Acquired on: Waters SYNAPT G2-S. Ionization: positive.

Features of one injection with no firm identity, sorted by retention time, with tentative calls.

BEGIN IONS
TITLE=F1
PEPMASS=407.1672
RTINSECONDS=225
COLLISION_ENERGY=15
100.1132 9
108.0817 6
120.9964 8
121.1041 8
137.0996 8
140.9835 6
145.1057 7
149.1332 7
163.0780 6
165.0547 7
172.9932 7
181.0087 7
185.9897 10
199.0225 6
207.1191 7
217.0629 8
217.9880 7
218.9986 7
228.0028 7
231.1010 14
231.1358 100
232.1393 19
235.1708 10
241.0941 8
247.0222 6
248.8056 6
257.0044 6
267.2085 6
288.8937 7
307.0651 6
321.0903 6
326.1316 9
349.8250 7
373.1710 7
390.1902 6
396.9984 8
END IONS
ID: Tentative composition C19H28NaO8+. The call may need more than this one scan. Estimated probability 0.71.
Fragment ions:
- 247.0222 C10H8NaO6+
- 241.0941 C8H17O8+
- 235.1708 C15H23O2+
- 231.1358 C13H20NaO2+
- 165.0547 C9H9O3+
- 149.1332 C11H17+

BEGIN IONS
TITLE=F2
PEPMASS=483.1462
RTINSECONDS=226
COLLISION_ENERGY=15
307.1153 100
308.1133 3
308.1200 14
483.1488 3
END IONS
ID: Tentative composition C20H28NaO12+. Estimated probability 0.76.
Fragment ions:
- 483.1488 C20H28NaO12+ (precursor)
- 307.1153 C14H20NaO6+

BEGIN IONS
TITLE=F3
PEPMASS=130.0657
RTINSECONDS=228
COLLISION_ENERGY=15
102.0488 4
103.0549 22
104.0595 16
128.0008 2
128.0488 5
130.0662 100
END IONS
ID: Ion formula C9H8N+; adduct and structure open. A better scan would help confirm this.

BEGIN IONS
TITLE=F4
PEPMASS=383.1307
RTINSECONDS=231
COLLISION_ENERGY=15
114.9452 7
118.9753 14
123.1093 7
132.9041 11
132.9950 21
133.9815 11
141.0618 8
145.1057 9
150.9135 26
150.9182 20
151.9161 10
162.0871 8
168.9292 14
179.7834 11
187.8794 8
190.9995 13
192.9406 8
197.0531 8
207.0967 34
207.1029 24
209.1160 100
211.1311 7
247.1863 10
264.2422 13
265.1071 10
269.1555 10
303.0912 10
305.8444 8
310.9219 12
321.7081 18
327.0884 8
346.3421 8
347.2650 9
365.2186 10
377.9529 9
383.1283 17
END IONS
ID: Tentative composition C16H24NaO9+. A better scan would help confirm this. Some main peaks are unassigned, so the spectrum may be mixed.

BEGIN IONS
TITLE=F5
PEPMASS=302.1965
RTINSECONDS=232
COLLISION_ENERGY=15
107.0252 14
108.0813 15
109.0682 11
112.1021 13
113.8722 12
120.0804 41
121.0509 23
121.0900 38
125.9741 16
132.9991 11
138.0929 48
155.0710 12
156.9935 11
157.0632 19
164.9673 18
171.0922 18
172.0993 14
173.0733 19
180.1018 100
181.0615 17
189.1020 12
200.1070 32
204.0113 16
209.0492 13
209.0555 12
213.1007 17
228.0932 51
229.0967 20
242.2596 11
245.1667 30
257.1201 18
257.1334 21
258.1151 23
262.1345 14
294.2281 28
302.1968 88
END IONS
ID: Tentative composition C15H28NO5+. This ion alone may not settle the call. Some main peaks are unassigned, so the spectrum may be mixed.

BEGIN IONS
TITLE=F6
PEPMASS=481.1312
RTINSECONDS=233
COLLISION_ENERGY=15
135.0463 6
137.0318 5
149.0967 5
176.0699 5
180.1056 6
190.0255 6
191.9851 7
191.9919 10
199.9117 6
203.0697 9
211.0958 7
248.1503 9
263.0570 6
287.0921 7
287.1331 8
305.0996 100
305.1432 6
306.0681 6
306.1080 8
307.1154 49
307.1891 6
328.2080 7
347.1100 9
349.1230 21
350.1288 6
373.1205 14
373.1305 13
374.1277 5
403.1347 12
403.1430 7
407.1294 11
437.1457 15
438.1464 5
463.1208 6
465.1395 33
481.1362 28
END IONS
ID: Mass differences fit C2H2O3 to 407.1294, C6H8O6 to 305.0996.

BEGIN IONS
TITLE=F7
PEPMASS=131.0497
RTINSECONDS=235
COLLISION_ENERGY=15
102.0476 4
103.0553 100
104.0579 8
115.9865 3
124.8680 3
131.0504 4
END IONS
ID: Ion formula C9H7O+; adduct and structure open. A better scan would help confirm this. Estimated probability 0.95.
Fragment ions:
- 131.0504 C9H7O+ (precursor)
- 103.0553 C8H7+ (loss of CO)

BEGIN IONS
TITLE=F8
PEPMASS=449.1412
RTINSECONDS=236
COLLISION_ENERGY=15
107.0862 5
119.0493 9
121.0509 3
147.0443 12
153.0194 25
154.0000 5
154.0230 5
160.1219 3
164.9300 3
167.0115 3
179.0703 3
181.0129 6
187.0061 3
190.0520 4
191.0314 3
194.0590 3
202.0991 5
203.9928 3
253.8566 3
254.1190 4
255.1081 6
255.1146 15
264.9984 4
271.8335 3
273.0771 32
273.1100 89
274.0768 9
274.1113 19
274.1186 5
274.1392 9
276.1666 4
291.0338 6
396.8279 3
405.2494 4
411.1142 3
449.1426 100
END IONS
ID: Ion C20H26NaO10+, likely [M+Na]+ of C20H26O10; structure open. A better scan would help confirm this. Estimated probability 0.74.
Fragment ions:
- 449.1426 C20H26NaO10+ (precursor)
- 273.1100 C14H18NaO4+
- 273.0771 C15H13O5+
- 255.1081 C9H19O8+
- 181.0129 C8H5O5+
- 153.0194 C7H5O4+
- 147.0443 C9H7O2+
- 119.0493 C8H7O+
- 107.0862 C8H11+

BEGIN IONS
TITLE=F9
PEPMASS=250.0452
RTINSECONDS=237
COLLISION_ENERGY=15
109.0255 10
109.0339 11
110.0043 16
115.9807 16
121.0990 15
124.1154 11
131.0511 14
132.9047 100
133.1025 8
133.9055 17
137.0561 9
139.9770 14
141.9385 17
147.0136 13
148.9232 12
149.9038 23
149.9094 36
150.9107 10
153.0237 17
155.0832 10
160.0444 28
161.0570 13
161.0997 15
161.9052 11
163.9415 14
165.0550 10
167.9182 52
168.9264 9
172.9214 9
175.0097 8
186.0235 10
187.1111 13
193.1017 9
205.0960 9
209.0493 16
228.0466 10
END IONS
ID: Unknown.

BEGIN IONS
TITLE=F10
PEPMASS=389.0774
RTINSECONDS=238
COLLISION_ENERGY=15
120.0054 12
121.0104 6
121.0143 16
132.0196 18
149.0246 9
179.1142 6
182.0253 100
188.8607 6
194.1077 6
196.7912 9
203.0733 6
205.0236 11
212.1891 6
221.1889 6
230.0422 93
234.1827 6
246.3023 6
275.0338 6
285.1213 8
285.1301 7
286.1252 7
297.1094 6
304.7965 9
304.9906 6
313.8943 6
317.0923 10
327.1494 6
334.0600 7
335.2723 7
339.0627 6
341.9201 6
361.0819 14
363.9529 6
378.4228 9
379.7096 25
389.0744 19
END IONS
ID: Tentative composition C16H18N2NaO6S+. Estimated probability 0.82.
Ranked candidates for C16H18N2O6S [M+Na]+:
- 29% 4-Hydroxypenicillin V, CC1(C)SC2C(NC(=O)COc3ccc(O)cc3)C(=O)N2C1C(=O)O
- 6% CC1(C)SC2C(NC(=O)COc3ccccc3O)C(=O)N2C1C(=O)O (in silico)
- 65% none of these
Fragment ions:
- 389.0744 C16H18N2NaO6S+ (precursor)
- 361.0819 C15H18N2NaO5S+ (loss of CO)
- 317.0923 C14H18N2NaO3S+ (loss of C2O3)
- 230.0422 C10H9NNaO4+
- 203.0733 C9H15O3S+
- 149.0246 C8H5O3+
- 121.0143 C3H5O5+
- 120.0054 C4H3NNaO2+

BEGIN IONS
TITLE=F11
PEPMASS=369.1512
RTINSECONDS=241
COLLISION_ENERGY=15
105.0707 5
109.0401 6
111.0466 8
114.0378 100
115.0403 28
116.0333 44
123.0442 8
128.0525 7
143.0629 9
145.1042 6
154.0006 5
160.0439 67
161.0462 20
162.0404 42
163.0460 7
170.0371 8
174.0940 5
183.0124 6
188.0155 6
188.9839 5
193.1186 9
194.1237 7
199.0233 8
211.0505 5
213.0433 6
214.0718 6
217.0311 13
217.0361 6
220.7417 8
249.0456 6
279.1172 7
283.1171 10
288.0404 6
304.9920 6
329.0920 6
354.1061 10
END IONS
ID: Tentative composition C16H26NaO8+. A better scan would help confirm this. Some main peaks are unassigned, so the spectrum may be mixed.

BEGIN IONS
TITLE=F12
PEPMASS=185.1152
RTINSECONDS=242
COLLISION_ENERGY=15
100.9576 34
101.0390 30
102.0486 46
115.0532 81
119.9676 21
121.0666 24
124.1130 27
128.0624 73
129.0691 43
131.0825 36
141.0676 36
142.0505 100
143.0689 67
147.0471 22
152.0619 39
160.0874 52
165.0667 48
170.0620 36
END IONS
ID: Mass differences fit C3H6 to 143.0689.

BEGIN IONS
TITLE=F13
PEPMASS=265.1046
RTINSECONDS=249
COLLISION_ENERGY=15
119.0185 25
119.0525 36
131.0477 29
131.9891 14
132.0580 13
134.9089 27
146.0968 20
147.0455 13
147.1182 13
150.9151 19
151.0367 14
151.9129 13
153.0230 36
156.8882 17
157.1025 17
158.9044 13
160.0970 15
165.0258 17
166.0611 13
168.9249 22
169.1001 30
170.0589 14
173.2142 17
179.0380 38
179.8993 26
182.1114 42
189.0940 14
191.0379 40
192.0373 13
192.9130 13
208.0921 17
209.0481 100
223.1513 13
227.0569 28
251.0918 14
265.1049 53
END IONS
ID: Small ions: 146.0968 C10H12N+.

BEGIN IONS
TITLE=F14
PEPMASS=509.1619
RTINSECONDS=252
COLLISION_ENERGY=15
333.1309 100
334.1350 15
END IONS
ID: Tentative composition C22H30NaO12+. Estimated probability 0.85.
Fragment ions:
- 333.1309 C16H22NaO6+

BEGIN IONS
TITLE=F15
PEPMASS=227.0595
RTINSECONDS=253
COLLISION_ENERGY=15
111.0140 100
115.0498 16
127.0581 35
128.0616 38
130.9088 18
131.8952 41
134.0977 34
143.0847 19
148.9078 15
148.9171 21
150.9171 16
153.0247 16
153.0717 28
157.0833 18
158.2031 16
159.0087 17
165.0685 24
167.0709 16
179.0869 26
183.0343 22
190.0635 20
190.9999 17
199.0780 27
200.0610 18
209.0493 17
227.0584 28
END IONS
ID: Tentative composition C8H11N4O2S+. A better scan would help confirm this. Some main peaks are unassigned, so the spectrum may be mixed.
